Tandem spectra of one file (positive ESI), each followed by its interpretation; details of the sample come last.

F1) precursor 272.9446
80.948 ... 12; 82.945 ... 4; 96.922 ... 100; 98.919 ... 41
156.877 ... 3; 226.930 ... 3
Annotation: Reads as inorganic or metal-containing ion. RT = 37 s

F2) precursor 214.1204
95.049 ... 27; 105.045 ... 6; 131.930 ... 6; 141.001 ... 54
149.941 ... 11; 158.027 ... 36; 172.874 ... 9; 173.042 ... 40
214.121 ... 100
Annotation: Reads as inorganic or metal-containing ion. A better scan would help confirm this. RT = 38 s

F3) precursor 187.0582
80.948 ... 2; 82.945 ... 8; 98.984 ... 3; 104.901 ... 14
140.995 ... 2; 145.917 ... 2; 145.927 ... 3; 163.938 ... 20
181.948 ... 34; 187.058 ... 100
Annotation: Best ion formula, uncertain: C6H12NaO5+. RT = 41 s

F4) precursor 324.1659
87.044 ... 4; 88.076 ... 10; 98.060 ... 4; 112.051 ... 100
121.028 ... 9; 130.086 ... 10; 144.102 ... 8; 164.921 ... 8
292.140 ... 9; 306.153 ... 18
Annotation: Best ion formula, uncertain: C13H26NO8+. A better scan would help confirm this. RT = 43 s

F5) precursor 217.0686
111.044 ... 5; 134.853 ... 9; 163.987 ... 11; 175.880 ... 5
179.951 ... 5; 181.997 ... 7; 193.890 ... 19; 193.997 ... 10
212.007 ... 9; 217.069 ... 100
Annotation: Best ion formula, uncertain: C7H14NaO6+. A better scan would help confirm this. RT = 46 s

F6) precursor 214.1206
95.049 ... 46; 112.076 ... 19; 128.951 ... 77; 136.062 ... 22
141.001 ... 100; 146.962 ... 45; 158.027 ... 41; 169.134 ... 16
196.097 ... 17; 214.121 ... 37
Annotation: Reads as inorganic or metal-containing ion. A better scan would help confirm this. RT = 51 s

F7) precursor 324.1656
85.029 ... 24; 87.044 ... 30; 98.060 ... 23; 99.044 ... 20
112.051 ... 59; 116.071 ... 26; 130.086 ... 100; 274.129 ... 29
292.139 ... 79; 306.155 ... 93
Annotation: Likely formula C13H25NO8 ([M+H]+, ion C13H26NO8+). A better scan would help confirm this. RT = 58 s

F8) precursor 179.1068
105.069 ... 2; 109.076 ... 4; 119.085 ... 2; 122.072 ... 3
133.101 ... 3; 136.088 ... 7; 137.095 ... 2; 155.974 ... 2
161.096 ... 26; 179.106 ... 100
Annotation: Peaks explained: 161.096 C11H13O+, 137.095 C9H13O+, 133.101 C10H13+. Likely formula C11H14O2 ([M+H]+, ion C11H15O2+). RT = 63 s

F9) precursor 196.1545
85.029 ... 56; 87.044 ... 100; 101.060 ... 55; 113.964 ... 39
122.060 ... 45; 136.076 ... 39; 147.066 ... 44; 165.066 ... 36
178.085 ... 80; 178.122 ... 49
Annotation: Best ion formula, uncertain: C8H22NO4+. This spectrum alone may not be enough to confirm it. RT = 68 s

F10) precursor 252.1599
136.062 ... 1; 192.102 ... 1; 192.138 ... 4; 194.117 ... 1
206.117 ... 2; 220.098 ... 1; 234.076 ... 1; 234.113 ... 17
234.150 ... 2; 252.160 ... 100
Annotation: Best ion formula, uncertain: C14H22NO3+. RT = 78 s

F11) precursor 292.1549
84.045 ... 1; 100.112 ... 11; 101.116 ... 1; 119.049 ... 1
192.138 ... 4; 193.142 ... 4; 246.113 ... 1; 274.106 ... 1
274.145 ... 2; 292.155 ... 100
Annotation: Likely formula C16H21NO4 ([M+H]+, ion C16H22NO4+). RT = 81 s.
Ranked candidates for C16H21NO4 [M+H]+: 12% CCN(CC)CCOC(=O)c1c(C)oc2ccc(O)cc12; 3% 7-[2-(diethylamino)ethoxy]-6-methoxychromen-2-one, CCN(CC)CCOc1cc2oc(=O)ccc2cc1OC; 85% other

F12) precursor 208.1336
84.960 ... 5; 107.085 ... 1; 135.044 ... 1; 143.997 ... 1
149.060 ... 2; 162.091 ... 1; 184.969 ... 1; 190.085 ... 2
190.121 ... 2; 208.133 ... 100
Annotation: Best ion formula, uncertain: C12H18NO2+. A better scan would help confirm this. RT = 85 s

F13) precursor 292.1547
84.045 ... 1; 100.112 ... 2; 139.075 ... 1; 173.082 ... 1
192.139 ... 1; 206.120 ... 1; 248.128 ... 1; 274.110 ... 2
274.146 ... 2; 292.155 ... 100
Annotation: Best ion formula, uncertain: C16H22NO4+. RT = 87 s

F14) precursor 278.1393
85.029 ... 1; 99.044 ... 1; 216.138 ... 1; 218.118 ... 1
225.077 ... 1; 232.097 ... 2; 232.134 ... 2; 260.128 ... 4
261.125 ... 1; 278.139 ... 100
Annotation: Probably not a sample metabolite as such: calcium adduct ion, CaC12H25NO2Na+. RT = 89 s

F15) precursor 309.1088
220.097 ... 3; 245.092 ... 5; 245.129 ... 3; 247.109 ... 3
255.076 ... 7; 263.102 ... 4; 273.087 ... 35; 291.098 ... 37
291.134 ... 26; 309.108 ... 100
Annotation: Likely formula C14H16N2O6 ([M+H]+, ion C14H17N2O6+). RT = 92 s

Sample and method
Source given for the study: environmental samples
MS platform: Q Exactive
Preparation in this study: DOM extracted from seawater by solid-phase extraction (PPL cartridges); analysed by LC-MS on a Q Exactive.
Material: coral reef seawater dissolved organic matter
Extract: solid-phase extraction (PPL)
Method: Q Exactive LC-MS
Setting: coral reef
Project: DOM - Curacao Coral Reef
